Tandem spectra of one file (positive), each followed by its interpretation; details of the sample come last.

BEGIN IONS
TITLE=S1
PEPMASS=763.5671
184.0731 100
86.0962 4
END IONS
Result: A weak lead: PC 33:1;O, C41H80NO9P, [M+H]+. What was isolated is the M+1 isotope of that ion. RT = 422 s Collision energy 30.

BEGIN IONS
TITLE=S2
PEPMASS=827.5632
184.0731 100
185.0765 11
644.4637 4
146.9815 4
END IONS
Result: Ion formula probably C45H81NO10P+. Likely class: Glycerophospholipids. What was isolated is the M+1 isotope of that ion. The spectrum may be mixed. RT = 423 s Collision energy 30.

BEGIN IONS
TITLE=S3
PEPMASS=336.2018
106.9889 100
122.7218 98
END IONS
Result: Ion formula probably C15H30NO7+. Another ion of the same compound would help confirm this. Some main peaks are unassigned, so the spectrum may be mixed. RT = 423 s Collision energy 30.

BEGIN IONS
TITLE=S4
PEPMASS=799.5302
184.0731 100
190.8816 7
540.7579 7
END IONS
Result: Ion formula probably C43H77NO10P+. Likely class: Glycerophospholipids. What was isolated is the M+1 isotope of that ion. RT = 423 s Collision energy 30.

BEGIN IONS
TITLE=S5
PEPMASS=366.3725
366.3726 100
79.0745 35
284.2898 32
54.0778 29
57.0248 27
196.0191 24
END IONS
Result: Ion formula probably C24H48NO+. A better scan would help confirm this. Some main peaks are unassigned, so the spectrum may be mixed. RT = 423 s Collision energy 30.

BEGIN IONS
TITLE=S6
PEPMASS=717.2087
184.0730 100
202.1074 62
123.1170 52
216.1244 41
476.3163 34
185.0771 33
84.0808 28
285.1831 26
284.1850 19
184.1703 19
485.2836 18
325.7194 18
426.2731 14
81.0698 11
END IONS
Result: Fragments with one fitting formula: 123.1170 C9H15+, 84.0808 C5H10N+, 81.0698 C6H9+. Possible markers: 84.0808 (lysine or pipecolate immonium). Formula: undetermined. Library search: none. The spectrum may be mixed. RT = 424 s Collision energy 30.

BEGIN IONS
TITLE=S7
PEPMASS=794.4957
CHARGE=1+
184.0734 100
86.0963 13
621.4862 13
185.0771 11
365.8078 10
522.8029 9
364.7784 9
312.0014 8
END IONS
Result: A weak lead: PS 37:6, C43H72NO10P, [M+H]+. RT = 424 s Collision energy 30.
Fragment ions: 86.0963 C5H12N+; 184.0734 C5H15NO4P+; 621.4862 C41H65O4+

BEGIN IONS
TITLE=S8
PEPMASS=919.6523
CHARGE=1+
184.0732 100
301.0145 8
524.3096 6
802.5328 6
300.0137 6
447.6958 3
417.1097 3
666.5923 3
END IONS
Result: A weak lead: PC 44:8;O, C52H88NO9P, [M+NH4]+. RT = 424 s Collision energy 30.
Fragment ions: 184.0732 C5H15NO4P+

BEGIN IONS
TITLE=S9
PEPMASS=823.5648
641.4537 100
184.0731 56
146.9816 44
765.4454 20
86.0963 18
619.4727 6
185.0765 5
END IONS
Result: A weak lead: PC 38:6;O, C46H80NO9P, [M+H]+. What was isolated is the M+1 isotope of that ion. RT = 424 s Collision energy 30.

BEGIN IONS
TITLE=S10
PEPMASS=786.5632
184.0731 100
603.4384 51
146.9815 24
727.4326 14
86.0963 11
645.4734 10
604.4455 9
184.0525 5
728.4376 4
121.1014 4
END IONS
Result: Ion formula probably C43H81NO9P+. The spectrum may be mixed. RT = 424 s Collision energy 30.
Fragment ions: 86.0963 C5H12N+; 121.1014 C9H13+; 184.0731 C5H15NO4P+; 603.4384 C33H64O7P+

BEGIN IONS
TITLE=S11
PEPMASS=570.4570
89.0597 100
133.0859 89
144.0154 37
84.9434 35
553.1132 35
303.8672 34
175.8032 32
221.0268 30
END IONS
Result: Ion formula probably C29H64NO9+. RT = 424 s Collision energy 30.

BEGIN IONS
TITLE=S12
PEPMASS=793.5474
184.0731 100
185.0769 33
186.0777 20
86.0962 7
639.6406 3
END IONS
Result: A weak lead: PC 36:7, C44H74NO8P, [M+NH4]+. A better scan would help confirm this. RT = 425 s Collision energy 30.
Fragment ions: 86.0962 C5H12N+; 184.0731 C5H15NO4P+

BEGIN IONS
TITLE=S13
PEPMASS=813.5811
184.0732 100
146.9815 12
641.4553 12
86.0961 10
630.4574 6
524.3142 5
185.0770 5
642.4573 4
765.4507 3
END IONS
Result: Ion formula probably C45H83NO9P+. The spectrum may be mixed. RT = 425 s Collision energy 30.

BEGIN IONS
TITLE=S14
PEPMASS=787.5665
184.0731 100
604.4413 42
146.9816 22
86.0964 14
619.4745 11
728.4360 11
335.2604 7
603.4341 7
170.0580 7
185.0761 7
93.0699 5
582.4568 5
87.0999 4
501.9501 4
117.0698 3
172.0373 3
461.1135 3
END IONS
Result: Ion formula probably C43H81NO9P+. RT = 426 s Collision energy 30.

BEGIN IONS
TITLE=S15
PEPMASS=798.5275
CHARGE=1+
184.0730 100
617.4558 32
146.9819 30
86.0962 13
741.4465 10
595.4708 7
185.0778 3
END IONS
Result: Likely the lipid PS 37:4 (C43H76NO10P, [M+H]+). RT = 426 s Collision energy 30.
Fragment ions: 86.0962 C5H12N+; 184.0730 C5H15NO4P+; 595.4708 C39H63O4+; 617.4558 C41H61O4+

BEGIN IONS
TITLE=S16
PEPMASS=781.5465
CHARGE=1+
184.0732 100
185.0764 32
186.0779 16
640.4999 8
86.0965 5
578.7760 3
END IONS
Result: Ion formula probably C43H78N2O8P+. Another ion of the same compound would help confirm this. RT = 426 s Collision energy 30.
Fragment ions: 86.0965 C5H12N+; 184.0732 C5H15NO4P+

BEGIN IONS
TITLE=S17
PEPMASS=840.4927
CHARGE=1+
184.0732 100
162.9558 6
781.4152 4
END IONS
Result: Likely formula C46H76NO8P ([M+K]+, ion C46H76KNO8P+). Likely class: Glycerophospholipids. Another ion of the same compound would help confirm this. The spectrum may be mixed. RT = 427 s Collision energy 30.
Fragment ions: 162.9558 C2H5KO4P+

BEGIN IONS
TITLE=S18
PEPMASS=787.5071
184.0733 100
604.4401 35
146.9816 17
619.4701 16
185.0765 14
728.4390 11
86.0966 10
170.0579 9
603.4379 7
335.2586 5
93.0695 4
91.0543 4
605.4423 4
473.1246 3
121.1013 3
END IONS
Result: Ion formula probably C43H74NNaO8P+. Likely class: Glycerophospholipids. What was isolated is the M+1 isotope of that ion. RT = 427 s Collision energy 30.

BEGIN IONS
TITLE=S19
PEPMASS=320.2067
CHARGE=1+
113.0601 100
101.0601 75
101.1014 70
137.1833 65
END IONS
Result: Ion formula probably C15H30NO6+. RT = 427 s Collision energy 30.
Fragment ions: 101.0601 C5H9O2+; 113.0601 C6H9O2+

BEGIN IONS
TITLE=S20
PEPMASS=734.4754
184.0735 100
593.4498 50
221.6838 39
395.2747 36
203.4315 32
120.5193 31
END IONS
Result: Ion formula probably C41H69NO8P+. RT = 428 s Collision energy 30.

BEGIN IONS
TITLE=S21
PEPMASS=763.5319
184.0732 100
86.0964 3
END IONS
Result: Likely the lipid PS 34:1 (C40H76NO10P, [M+H]+). What was isolated is the M+1 isotope of that ion. RT = 428 s Collision energy 30.

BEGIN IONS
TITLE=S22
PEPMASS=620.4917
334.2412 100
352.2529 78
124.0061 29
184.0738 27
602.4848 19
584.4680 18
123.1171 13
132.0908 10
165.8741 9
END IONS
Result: Likely formula C34H69NO6S ([M+H]+, ion C34H70NO6S+). Likely class: Fatty Acyls. A better scan would help confirm this. RT = 429 s Collision energy 30.
Structure candidates for C34H69NO6S [M+H]+, most likely first: Sulfobacin A, CC(C)CCCCCCCCCCCC(O)CC(=O)NC(CS(=O)(=O)O)C(O)CCCCCCCCCCCC(C)C: 0.30; CCCCCCCCCCCCCCCC(O)C(=O)NC(CS(=O)(=O)O)C(O)CCCCCCCCCCCCCC: 0.19; other: 0.51
Fragment ions: 123.1171 C9H15+; 124.0061 C2H6NO3S+; 334.2412 C17H36NO3S+; 584.4680 C34H66NO4S+ loss of 2 H2O

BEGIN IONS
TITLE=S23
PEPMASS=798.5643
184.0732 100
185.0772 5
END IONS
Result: Likely formula C44H80NO9P ([M+H]+, ion C44H81NO9P+). Likely class: Glycerophospholipids. The spectrum may be mixed. RT = 429 s Collision energy 30.
Fragment ions: 184.0732 C5H15NO4P+

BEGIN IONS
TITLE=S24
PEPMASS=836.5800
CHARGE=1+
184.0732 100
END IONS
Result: Ion formula probably C47H83NO9P+. RT = 429 s Collision energy 30.
Fragment ions: 184.0732 C5H15NO4P+

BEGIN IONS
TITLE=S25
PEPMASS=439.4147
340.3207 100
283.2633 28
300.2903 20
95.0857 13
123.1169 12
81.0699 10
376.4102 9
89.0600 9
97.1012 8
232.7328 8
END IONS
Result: Ion formula probably C28H55O3+. Another ion of the same compound would help confirm this. Some main peaks are unassigned, so the spectrum may be mixed. RT = 429 s Collision energy 30.

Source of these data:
Organism or sample type: Caenorhabditis elegans
MS platform: Thermo Orbitrap ID-X Tribrid
Genotype: wild type
Medium: NGM plates with OP50, 51 mM NaCl
Material: whole worms (day 1 adults)
Method: positive mode lipidomics, C18
Time: day 1 adult
Sample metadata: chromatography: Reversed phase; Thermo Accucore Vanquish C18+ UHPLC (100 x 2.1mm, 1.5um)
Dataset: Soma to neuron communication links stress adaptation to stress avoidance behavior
